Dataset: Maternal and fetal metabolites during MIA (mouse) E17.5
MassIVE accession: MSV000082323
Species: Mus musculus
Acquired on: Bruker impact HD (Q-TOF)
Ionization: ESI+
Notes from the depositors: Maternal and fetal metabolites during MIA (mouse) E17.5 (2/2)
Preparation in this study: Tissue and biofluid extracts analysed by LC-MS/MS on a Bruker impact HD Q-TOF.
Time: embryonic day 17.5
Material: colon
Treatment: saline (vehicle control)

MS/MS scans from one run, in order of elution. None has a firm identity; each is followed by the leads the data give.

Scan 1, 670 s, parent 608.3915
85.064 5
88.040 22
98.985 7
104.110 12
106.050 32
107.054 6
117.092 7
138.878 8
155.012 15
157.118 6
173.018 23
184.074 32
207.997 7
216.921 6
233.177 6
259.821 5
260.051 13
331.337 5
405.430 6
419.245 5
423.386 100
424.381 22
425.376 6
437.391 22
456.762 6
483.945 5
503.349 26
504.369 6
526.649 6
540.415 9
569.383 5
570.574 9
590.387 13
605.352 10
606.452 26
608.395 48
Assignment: Ion formula probably C30H59NO9P+.

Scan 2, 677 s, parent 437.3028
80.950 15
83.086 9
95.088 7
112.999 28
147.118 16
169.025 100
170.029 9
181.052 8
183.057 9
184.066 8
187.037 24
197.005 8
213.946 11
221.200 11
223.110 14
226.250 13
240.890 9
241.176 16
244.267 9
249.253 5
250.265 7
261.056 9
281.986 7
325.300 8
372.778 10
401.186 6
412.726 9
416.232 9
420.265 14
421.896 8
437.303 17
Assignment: Small ions: 169.025 C6H5N2O4+, 83.086 C6H11+. No confident formula. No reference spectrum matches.

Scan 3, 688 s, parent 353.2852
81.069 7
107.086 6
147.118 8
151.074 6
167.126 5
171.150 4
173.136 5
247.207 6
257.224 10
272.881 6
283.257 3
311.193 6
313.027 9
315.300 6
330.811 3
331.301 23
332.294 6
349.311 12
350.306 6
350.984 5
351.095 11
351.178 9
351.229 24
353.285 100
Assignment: Small ions: 107.086 C8H11+. No confident formula. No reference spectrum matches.
